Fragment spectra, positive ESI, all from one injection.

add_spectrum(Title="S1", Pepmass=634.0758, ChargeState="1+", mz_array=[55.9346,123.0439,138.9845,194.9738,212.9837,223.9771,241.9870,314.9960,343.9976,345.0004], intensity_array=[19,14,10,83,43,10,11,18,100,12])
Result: Reads as inorganic or metal-containing ion. (p = 0.65). RT = 3.6 min Collision energy 60.

add_spectrum(Title="S2", Pepmass=227.1249, ChargeState="1+", mz_array=[69.0331,79.0540,80.0254,81.0700,83.0489,91.0539,93.0702,95.0491,209.0817,227.1253], intensity_array=[2,3,2,2,4,4,2,4,3,100], ion=["C4H5O+","C6H7+","C5H4O+•","C6H9+","C5H7O+","C7H7+","C7H9+","C6H7O+","","C10H20NaO4+ (precursor)"])
Result: Likely formula C10H20O4 ([M+Na]+, ion C10H20NaO4+). A better scan would help confirm this. (p = 0.72). RT = 3.6 min Collision energy 60.

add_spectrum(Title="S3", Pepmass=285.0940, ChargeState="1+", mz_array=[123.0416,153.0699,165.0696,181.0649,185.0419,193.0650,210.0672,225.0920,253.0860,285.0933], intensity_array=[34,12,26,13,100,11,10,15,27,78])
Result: Losses from the precursor: C6H10O5 to 123.0416. Small ions: 153.0699 C12H9+. Ranked ion formulas (unconfirmed): C11H18NaO7+ (35% of fragment height). RT = 3.6 min Collision energy 60.

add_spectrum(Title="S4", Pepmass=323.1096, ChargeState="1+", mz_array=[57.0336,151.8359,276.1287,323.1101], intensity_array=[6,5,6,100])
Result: Ion formula C14H20NaO7+; adduct and structure open. Another ion of the same compound would help confirm this. RT = 3.6 min Collision energy 60.

add_spectrum(Title="S5", Pepmass=179.0700, ChargeState="1+", mz_array=[65.0385,91.0541,95.0490,119.0491,137.0596,147.0440], intensity_array=[13,77,2,64,3,100], ion=["C5H5+","C7H7+ (loss of C3H4O3)","","C8H7O+ (loss of C2H4O2)","","C9H7O2+ (loss of CH4O)"])
Result: Tentatively Methyl 4-hydroxycinnamate, COC(=O)C=Cc1ccc(O)cc1 or a related isomer (C10H10O3, [M+H]+). (p = 0.66). RT = 3.6 min Collision energy 60.
Candidates for C10H10O3 [M+H]+, with the chance of each: 34% Methyl 4-hydroxycinnamate, COC(=O)C=Cc1ccc(O)cc1 | 66% something else

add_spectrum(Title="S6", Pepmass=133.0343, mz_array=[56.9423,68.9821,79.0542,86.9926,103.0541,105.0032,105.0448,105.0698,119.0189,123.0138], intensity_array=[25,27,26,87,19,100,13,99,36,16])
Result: Reads as magnesium adduct ion (MgC3H9O4+). (p = 0.97) The spectrum may be mixed. RT = 3.6 min Collision energy 60.

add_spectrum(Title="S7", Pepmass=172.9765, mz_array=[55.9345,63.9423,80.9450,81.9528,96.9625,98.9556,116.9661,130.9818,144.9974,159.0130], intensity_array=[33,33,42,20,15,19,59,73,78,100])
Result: Reads as inorganic or metal-containing ion. (p = 0.80) The spectrum may be mixed. RT = 3.7 min Collision energy 60.

add_spectrum(Title="S8", Pepmass=325.1253, ChargeState="1+", mz_array=[55.0789,74.0411,93.0365,205.0473,226.7517,250.0808,272.9485,325.1259], intensity_array=[4,4,4,8,5,43,5,100], ion=["","","","C9H10NaO4+","","C11H15NaO5+•","","C14H22NaO7+ (precursor)"])
Result: Best ion formula, uncertain: C14H22NaO7+. (p = 0.71). RT = 3.7 min Collision energy 60.

add_spectrum(Title="S9", Pepmass=435.1466, ChargeState="1+", mz_array=[95.0488,119.0491,123.0440,147.0442,151.0392,163.0381,221.0442,283.0431,375.1266,435.1467], intensity_array=[5,4,41,4,5,4,4,3,4,100], ion=["C6H7O+","C8H7O+","C7H7O2+","C9H7O2+","C8H7O3+","C9H7O3+","C11H9O5+","","C14H24NaO10+ (loss of C2H4O2)","C16H28NaO12+ (precursor)"])
Result: Best ion formula, uncertain: C16H28NaO12+. A better scan would help confirm this. (p = 0.69). RT = 3.7 min Collision energy 60.

add_spectrum(Title="S10", Pepmass=167.0700, ChargeState="1+", mz_array=[56.9649,65.0385,73.0283,84.9596,111.0439,121.0283,121.0393,121.0642,149.0596,167.0701], intensity_array=[4,18,6,26,7,100,20,4,19,9], ion=["","C5H5+","C3H5O2+ (loss of C6H6O)","","C6H7O2+ (loss of C3H4O)","C7H5O2+ (loss of C2H6O)","","C8H9O+ (loss of CH2O2)","C9H9O2+ (loss of H2O)","C9H11O3+ (precursor)"])
Result: [M+H]+ of C9H10O3; best candidate, uncertain: 3-hydroxy-1-(4-hydroxyphenyl)propan-1-one, O=C(CCO)c1ccc(O)cc1. (p = 0.56). RT = 3.7 min Collision energy 60.
Candidates for C9H10O3 [M+H]+, with the chance of each: 56% 3-hydroxy-1-(4-hydroxyphenyl)propan-1-one, O=C(CCO)c1ccc(O)cc1 | 44% something else

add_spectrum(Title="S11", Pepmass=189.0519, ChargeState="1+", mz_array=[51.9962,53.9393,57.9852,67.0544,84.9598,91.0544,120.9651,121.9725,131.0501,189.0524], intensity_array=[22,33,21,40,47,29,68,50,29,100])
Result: Ion formula C9H10NaO3+; adduct and structure open. Another ion of the same compound would help confirm this. RT = 3.7 min Collision energy 60.

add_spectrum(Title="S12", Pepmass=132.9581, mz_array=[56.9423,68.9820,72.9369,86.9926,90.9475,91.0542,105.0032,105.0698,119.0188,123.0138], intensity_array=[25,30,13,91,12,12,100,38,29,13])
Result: Reads as inorganic or metal-containing ion. A better scan would help confirm this. (p = 0.78) The spectrum may be mixed. RT = 3.7 min Collision energy 60.

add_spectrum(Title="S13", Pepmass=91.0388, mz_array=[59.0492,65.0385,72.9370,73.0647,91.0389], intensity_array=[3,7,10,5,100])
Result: Likely formula C3H6O3 ([M+H]+, ion C3H7O3+). RT = 3.7 min Collision energy 60.

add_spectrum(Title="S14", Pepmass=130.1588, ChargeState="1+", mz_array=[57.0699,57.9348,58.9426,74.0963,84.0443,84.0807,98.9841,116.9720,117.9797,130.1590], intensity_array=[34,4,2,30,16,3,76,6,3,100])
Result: Ion formula C8H20N+; adduct and structure open. RT = 3.7 min Collision energy 60.

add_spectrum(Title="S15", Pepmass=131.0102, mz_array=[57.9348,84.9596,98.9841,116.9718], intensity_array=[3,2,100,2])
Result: Reads as inorganic or metal-containing ion. (p = 0.80) The spectrum may be mixed. RT = 3.7 min Collision energy 60.

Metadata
Species: Quercus ilex
Mass spectrometer: Thermo Q Exactive Orbitrap
Sample: time: day 12; method: positive mode; treatment: control (watered, not inoculated); material: leaf; chromatography: Reversed phase; ACQUITY UPLC BEH C18 (100 x 2.1mm,1.7um)
Dataset: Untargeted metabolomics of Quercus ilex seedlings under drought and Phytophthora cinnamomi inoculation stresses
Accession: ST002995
